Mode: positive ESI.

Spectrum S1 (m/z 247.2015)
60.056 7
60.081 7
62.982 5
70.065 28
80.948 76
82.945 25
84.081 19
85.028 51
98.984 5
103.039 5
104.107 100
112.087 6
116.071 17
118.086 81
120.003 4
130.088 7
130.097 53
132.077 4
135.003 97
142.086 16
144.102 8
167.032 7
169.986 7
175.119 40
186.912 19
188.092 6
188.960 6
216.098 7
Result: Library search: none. No confident formula. By mass alone: 144.102 C7H14NO2+, 118.086 C5H12NO2+, 116.071 C5H10NO2+, 104.107 C5H14NO+, 84.081 C5H10N+, 70.065 C4H8N+, 60.081 C3H10N+. Possible markers: 104.107 (choline), 84.081 (lysine or pipecolate immonium), 70.065 (proline immonium). Observed at 18 s.

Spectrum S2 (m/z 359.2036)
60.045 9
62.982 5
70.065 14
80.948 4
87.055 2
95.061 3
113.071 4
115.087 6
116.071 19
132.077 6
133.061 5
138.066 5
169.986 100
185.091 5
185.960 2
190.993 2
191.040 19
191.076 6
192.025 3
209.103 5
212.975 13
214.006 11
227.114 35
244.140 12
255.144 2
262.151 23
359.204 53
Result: Likely formula C14H26N6O5 ([M+H]+, ion C14H27N6O5+). Observed at 19 s.

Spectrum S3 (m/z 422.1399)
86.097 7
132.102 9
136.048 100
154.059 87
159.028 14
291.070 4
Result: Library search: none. Formula candidates: C15H24N3O11+ 0.31. By mass alone: 132.102 C6H14NO2+, 86.097 C5H12N+. Observed at 22 s.

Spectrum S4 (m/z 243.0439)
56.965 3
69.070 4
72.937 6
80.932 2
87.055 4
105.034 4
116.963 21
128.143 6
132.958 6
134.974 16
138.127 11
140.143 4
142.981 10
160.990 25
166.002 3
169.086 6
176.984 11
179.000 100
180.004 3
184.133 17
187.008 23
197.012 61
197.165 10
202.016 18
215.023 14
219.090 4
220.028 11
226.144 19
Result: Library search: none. No confident formula. Observed at 181 s.

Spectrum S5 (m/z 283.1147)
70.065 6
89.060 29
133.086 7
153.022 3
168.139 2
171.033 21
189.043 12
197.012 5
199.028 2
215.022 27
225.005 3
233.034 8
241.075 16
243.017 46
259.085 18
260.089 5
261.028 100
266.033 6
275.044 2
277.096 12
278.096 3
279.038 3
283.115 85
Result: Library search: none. No confident formula. By mass alone: 133.086 C6H13O3+, 89.060 C4H9O2+, 70.065 C4H8N+. Possible markers: 89.060 (polyethylene glycol unit). Observed at 223 s.

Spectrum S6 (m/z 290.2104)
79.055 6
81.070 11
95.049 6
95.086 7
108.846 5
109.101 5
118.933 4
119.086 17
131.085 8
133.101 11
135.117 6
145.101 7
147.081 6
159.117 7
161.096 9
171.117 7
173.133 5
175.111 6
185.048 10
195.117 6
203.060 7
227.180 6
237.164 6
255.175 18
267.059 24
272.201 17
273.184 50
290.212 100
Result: Best ion formula, uncertain: C18H28NO2+. Observed at 246 s.
Peaks:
  290.212: precursor
  273.184: C18H25O2+ (loss of NH3)
  272.201: C18H26NO+ (loss of H2O)
  255.175: C18H23O+ (loss of H2O + NH3)
  237.164: C18H21+ (loss of 2 H2O + NH3)
  195.117: C15H15+ (loss of C3H13NO2)
  175.111: C12H15O+
  173.133: C13H17+
  171.117: C13H15+
  161.096: C11H13O+
  159.117: C12H15+
  147.081: C10H11O+
  145.101: C11H13+
  135.117: C10H15+
  133.101: C10H13+
  131.085: C10H11+
  119.086: C9H11+
  109.101: C8H13+
  95.086: C7H11+
  95.049: C6H7O+
  81.070: C6H9+
  79.055: C6H7+

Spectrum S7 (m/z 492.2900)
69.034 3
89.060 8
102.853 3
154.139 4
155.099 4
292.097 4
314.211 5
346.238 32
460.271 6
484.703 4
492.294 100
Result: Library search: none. No confident formula. By mass alone: 89.060 C4H9O2+, 69.034 C4H5O+. Possible markers: 89.060 (polyethylene glycol unit). Observed at 253 s.

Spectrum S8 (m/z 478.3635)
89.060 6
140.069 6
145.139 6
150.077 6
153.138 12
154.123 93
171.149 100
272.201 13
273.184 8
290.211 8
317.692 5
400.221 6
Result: Likely formula C27H47N3O4 ([M+H]+, ion C27H48N3O4+). Observed at 262 s.
Peaks:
  290.211: C18H28NO2+
  273.184: C18H25O2+
  272.201: C18H26NO+
  171.149: C9H19N2O+
  154.123: C9H16NO+
  153.138: C9H17N2+
  150.077: C5H12NO4+

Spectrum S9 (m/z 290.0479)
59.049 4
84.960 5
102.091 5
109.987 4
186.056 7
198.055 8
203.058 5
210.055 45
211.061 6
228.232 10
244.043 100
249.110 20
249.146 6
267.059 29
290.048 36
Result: Best ion formula, uncertain: C14H12NO4S+. Observed at 262 s.
Peaks:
  290.048: precursor
  244.043: C13H10NO2S+ (loss of CH2O2)
  210.055: C13H8NO2+ (loss of CH4O2S)
  198.055: C12H8NO2+ (loss of C2H4O2S)
  109.987: C4NO3+

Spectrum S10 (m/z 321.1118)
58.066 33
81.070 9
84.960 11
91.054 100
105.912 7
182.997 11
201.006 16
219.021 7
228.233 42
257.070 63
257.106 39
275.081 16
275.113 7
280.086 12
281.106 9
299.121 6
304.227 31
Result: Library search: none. No confident formula. By mass alone: 91.054 C7H7+, 81.070 C6H9+, 58.066 C3H8N+. Possible markers: 91.054 (benzyl or tropylium). Observed at 268 s.

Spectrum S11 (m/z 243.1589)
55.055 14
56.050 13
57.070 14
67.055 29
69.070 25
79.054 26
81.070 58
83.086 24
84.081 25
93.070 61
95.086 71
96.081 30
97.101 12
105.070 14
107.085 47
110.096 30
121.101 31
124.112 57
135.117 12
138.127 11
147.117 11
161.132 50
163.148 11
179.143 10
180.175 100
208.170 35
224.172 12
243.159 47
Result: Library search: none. No confident formula. Mass differences fit CH2O2 + H2O to 179.143, C6H10O4 to 97.101. By mass alone: 163.148 C12H19+, 135.117 C10H15+, 124.112 C8H14N+, 121.101 C9H13+, 110.096 C7H12N+, 107.085 C8H11+, 97.101 C7H13+, 96.081 C6H10N+, 95.086 C7H11+, 93.070 C7H9+, 84.081 C5H10N+, 83.086 C6H11+, 81.070 C6H9+, 79.054 C6H7+, 69.070 C5H9+, 67.055 C5H7+, 57.070 C4H9+, 56.050 C3H6N+, 55.055 C4H7+. Possible markers: 84.081 (lysine or pipecolate immonium). Observed at 270 s.

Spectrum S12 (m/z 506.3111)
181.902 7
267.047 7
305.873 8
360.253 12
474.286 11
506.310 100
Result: Best ion formula, uncertain: C28H44NO7+. Observed at 271 s.
Peaks:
  506.310: precursor
  474.286: C27H40NO6+ (loss of CH4O)
  360.253: C22H34NO3+
Structure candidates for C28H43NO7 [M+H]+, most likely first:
  CCN1CC2(C)CCC(OC)C34C5CC6C(OC)CC(OC)(C5C6OC(C)=O)C(C(OC(C)=O)C23)C14 22%
  something else 78%

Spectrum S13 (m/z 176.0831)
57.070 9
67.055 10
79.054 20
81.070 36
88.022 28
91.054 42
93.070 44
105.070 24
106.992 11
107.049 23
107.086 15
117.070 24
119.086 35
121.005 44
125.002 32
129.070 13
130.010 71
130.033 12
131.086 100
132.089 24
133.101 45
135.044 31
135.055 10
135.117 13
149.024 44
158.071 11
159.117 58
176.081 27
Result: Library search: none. No confident formula. By mass alone: 158.071 C9H8N3+, 131.086 C10H11+, 129.070 C10H9+, 119.086 C9H11+, 117.070 C9H9+, 107.086 C8H11+, 107.049 C7H7O+, 105.070 C8H9+, 93.070 C7H9+, 91.054 C7H7+, 81.070 C6H9+, 79.054 C6H7+, 67.055 C5H7+, 57.070 C4H9+. Possible markers: 91.054 (benzyl or tropylium). Observed at 272 s.

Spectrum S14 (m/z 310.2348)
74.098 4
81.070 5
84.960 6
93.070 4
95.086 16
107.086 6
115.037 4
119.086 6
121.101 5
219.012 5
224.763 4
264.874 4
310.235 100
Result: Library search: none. No confident formula. By mass alone: 107.086 C8H11+, 95.086 C7H11+, 93.070 C7H9+, 81.070 C6H9+. Observed at 275 s.

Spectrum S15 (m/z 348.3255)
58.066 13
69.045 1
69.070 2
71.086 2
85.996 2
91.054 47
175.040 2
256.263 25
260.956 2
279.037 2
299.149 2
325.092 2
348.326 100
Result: Likely formula C23H42NO ([M]+, ion C23H42NO+). Likely class: Benzene and substituted derivatives. Observed at 305 s.
Peaks:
  348.326: precursor
  256.263: C16H34NO+ (loss of C7H8)
  91.054: C7H7+
  58.066: C3H8N+
Structure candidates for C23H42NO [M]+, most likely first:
  CCCCCCCCCCCCC(O)C[N+](C)(C)Cc1ccccc1 (in silico) 16%
  something else 84%

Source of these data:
Organism: Mus musculus
Acquired on: Q Exactive
Study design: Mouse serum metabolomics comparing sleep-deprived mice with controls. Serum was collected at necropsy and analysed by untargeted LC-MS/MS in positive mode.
Run details: material: serum; extract: methanol-water (4:1); method: C18 reverse phase, positive mode, Q Exactive; strain: C57BL/6N; treatment: sleep deprivation
Study: ONR Primary - plasma
Tags: sleep, GNPS, plasma, metabolomics
